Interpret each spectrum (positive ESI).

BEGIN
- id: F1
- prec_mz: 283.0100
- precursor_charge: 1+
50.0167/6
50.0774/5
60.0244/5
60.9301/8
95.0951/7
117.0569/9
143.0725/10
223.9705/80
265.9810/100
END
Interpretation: Ion formula probably C11H12BrN2O2+. RT 2.7 min.
Peaks:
  265.9810 C11H9BrNO2+ loss of NH3
  223.9705 C9H7BrNO+ loss of C2H5NO

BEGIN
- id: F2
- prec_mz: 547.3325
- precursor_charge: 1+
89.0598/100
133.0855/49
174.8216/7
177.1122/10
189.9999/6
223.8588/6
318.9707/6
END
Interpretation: [M+H]+ of C24H50O13, probably dodecaethylene glycol, OCCOCCOCCOCCOCCOCCOCCOCCOCCOCCOCCOCCO. RT 3.0 min.
Peaks:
  177.1122 C8H17O4+ from *CCOCCOCCOCCO
  133.0855 C6H13O3+ from *CCOCCOCCO
  89.0598 C4H9O2+ from *CCOCCO
Possible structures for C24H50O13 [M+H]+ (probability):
  dodecaethylene glycol, OCCOCCOCCOCCOCCOCCOCCOCCOCCOCCOCCOCCO 0.82
  other 0.18

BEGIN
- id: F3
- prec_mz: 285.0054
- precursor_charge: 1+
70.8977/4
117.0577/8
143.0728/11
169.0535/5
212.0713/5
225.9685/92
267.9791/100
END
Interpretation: Ion formula probably C11H12BrN2O2+. What was isolated is the M+2 isotope of that ion. RT 2.7 min.

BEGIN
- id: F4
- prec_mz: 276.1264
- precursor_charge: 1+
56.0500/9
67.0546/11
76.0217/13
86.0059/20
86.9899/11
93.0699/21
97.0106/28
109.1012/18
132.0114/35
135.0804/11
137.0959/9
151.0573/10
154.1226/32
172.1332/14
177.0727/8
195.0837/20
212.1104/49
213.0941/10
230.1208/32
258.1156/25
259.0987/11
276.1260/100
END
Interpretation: [M+H]+ of C12H21NO4S; best candidate, uncertain: 2-(7-carboxyheptyl)-1,3-thiazolidine-4-carboxylic acid, O=C(O)CCCCCCCC1NC(C(=O)O)CS1. Likely class: Carboxylic acids and derivatives. RT 2.8 min.
Peaks:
  276.1260 precursor
  259.0987 C12H19O4S+ loss of NH3
  258.1156 C12H20NO3S+ loss of H2O
  230.1208 C11H20NO2S+ loss of CH2O2
  213.0941 C11H17O2S+ loss of CH5NO2
  212.1104 C11H18NOS+ loss of CH2O2 + H2O
  195.0837 C11H15OS+ loss of CH7NO3
  177.0727 C11H13S+ loss of CH9NO4
  172.1332 C9H18NO2+
  154.1226 C9H16NO+
  151.0573 C9H11S+
  137.0959 C9H13O+
  135.0804 C9H11O+
  132.0114 C4H6NO2S+
  109.1012 C8H13+
  97.0106 C5H5S+
  93.0699 C7H9+
  86.9899 C3H3OS+
  86.0059 C3H4NS+
  76.0217 C2H6NS+
  67.0546 C5H7+
  56.0500 C3H6N+
Possible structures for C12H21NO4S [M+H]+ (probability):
  2-(7-carboxyheptyl)-1,3-thiazolidine-4-carboxylic acid, O=C(O)CCCCCCCC1NC(C(=O)O)CS1 0.68
  other 0.32

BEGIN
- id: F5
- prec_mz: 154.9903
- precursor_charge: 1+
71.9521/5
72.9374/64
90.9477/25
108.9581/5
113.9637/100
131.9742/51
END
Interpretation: Reads as inorganic or metal-containing ion. RT 2.8 min.

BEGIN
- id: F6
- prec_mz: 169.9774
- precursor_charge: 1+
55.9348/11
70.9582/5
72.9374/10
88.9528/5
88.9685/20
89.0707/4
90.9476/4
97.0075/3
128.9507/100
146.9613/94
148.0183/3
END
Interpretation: Reads as inorganic or metal-containing ion. RT 2.9 min.

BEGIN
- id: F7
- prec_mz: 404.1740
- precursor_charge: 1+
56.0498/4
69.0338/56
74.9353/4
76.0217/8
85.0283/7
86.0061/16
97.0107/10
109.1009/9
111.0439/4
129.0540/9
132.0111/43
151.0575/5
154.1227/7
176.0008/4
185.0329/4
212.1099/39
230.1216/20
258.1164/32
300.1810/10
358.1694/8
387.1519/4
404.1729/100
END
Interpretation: Neutral losses: CH2O2 to 358.1694, C6H10O4 to 258.1164. Ranked ion formulas (unconfirmed): C18H30NO7S+ (94% of fragment height). Top candidate: [M+H]+ of C18H29NO7S. If C18H30NO7S+: fragment formulas: 358.1694 C17H28NO5S+, 300.1810 C15H26NO5+, 258.1164 C12H20NO3S+, 230.1216 C11H20NO2S+, 212.1099 C11H18NOS+, 176.0008 C5H6NO4S+, 154.1227 C9H16NO+, 151.0575 C9H11S+, 132.0111 C4H6NO2S+, 129.0540 C6H9O3+, 111.0439 C6H7O2+, 109.1009 C8H13+, 97.0107 C5H5S+, 86.0061 C3H4NS+, 85.0283 C4H5O2+, 76.0217 C2H6NS+, 69.0338 C4H5O+, 56.0498 C3H6N+. RT 3.1 min.

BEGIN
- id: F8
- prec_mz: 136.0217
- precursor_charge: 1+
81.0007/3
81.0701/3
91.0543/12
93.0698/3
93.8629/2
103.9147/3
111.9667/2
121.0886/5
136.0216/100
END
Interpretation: Not annotated. RT 3.1 min.

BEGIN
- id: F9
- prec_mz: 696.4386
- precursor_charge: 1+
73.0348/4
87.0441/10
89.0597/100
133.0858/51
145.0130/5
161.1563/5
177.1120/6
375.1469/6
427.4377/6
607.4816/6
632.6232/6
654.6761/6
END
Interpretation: [M+NH4]+ of C30H62O16, probably HO-PEG15-OH, OCCOCCOCCOCCOCCOCCOCCOCCOCCOCCOCCOCCOCCOCCOCCO. Likely class: Organooxygen compounds. RT 3.2 min.
Peaks:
  177.1120 C8H17O4+ from *CCOCCOCCOCCO
  145.0130 C5H5O5+
  133.0858 C6H13O3+ from *CCOCCOCCO
  89.0597 C4H9O2+ from *CCOCCO
  87.0441 C4H7O2+
Possible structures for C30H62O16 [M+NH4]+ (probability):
  HO-PEG15-OH, OCCOCCOCCOCCOCCOCCOCCOCCOCCOCCOCCOCCOCCOCCOCCO 0.87
  other 0.13

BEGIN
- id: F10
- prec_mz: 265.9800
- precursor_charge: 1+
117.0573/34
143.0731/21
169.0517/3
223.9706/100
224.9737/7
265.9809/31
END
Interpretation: Likely formula C11H8BrNO2 ([M+H]+, ion C11H9BrNO2+). RT 2.7 min.
Peaks:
  265.9809 precursor
  223.9706 C9H7BrNO+ loss of C2H2O
  143.0731 C10H9N+•
  117.0573 C8H7N+•

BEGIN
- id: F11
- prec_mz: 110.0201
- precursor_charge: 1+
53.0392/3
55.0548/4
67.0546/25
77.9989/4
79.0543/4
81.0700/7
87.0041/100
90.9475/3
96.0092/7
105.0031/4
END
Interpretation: Not annotated. RT 3.1 min.

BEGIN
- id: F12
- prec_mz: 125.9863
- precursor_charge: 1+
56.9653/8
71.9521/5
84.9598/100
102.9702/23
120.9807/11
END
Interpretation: Probably not a sample metabolite as such: calcium adduct ion, CaC3H4NO2+. RT 2.8 min.

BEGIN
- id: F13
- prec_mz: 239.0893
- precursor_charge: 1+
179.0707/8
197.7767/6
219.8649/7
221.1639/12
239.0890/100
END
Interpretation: The ion is C10H16NaO5+. Another ion of the same compound would help confirm this. RT 2.7 min.

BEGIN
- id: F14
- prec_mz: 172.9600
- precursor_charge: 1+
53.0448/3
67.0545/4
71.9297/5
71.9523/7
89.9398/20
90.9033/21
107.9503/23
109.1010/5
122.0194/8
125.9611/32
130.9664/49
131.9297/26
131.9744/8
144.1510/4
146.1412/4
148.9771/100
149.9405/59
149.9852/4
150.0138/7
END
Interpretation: Reads as inorganic or metal-containing ion. RT 3.0 min.

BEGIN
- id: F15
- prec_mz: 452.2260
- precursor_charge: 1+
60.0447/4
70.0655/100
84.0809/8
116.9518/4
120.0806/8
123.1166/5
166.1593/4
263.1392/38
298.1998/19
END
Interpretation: [M+Na]+ of C21H35NO8, probably COC(=O)CCC(=O)OCCN1C(C)(C)CC(OC(=O)CCC(=O)OC)CC1(C)C. Another ion of the same compound would help confirm this. RT 3.1 min.
Peaks:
  298.1998 C14H29NNaO4+
  166.1593 C11H20N+
  123.1166 C9H15+
  120.0806 C8H10N+
  84.0809 C5H10N+ tetrahydropyridinium (piperidine type)
  70.0655 C4H8N+
  60.0447 C2H6NO+

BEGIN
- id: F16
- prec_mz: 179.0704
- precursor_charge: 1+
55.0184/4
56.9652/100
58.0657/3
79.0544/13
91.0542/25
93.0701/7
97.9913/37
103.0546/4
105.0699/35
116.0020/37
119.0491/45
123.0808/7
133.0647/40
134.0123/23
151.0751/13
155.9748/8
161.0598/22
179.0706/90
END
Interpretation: The ion is C10H11O3+. Possibly formed in the source. RT 3.0 min.

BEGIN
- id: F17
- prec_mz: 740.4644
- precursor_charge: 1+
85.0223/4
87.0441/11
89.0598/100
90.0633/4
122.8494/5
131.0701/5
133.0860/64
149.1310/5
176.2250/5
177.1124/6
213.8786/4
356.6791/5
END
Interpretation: [M+NH4]+ of C32H66O17, probably HO-PEG16-OH, OCCOCCOCCOCCOCCOCCOCCOCCOCCOCCOCCOCCOCCOCCOCCOCCO. Likely class: Organooxygen compounds. RT 3.2 min.
Peaks:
  177.1124 C8H17O4+ from *CCOCCOCCOCCO
  133.0860 C6H13O3+ from *CCOCCOCCO
  131.0701 C6H11O3+
  89.0598 C4H9O2+ from *CCOCCO
  87.0441 C4H7O2+
Possible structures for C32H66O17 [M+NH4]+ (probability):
  HO-PEG16-OH, OCCOCCOCCOCCOCCOCCOCCOCCOCCOCCOCCOCCOCCOCCOCCOCCO 0.83
  other 0.17

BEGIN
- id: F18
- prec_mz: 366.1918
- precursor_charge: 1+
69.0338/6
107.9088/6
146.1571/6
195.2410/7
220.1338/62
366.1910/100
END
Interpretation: Ion formula probably C19H28NO6+. RT 3.0 min.
Peaks:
  366.1910 precursor
  220.1338 C13H18NO2+
  69.0338 C4H5O+

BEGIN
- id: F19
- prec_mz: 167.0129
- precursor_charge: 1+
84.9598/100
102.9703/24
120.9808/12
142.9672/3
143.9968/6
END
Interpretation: Reads as inorganic or metal-containing ion. RT 2.7 min.

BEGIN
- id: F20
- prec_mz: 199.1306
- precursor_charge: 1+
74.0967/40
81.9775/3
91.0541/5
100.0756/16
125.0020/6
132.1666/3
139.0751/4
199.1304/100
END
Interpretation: Ion formula probably C14H16N+. What was isolated is the M+1 isotope of that ion. RT 2.7 min.

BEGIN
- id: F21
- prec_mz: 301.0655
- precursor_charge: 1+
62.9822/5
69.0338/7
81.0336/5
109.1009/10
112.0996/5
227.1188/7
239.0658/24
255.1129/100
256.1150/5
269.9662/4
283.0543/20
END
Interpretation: Neutral losses: H2O to 283.0543. By mass alone: 69.0338 C4H5O+. RT 3.1 min.

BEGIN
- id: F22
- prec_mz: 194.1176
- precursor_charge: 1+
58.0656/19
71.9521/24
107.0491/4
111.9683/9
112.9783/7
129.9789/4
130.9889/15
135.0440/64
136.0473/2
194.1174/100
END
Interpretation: Likely formula C11H16NO2 ([M]+, ion C11H16NO2+). RT 3.2 min.
Peaks:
  194.1174 precursor
  135.0440 C8H7O2+ loss of C3H9N
  107.0491 C7H7O+ loss of C4H9NO
  58.0656 C3H8N+
Possible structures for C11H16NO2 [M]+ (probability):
  (4-carboxyphenyl)methyl-trimethylazanium, C[N+](C)(C)Cc1ccc(C(=O)O)cc1 0.48
  (3-carboxyphenyl)methyl-trimethylazanium, C[N+](C)(C)Cc1cccc(C(=O)O)c1 0.03
  other 0.49

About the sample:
Organism or sample type: Homo sapiens
Mass spectrometer: Q Exactive
Time: Visit1
Method: C18 positive mode Q Exactive
Extract: methanol-water (4:1)
Material: blood plasma
Clinical group: sleep deprivation
Sampling clock time: 11:15
Dataset: ONR Primary - Human-Plasma
Repository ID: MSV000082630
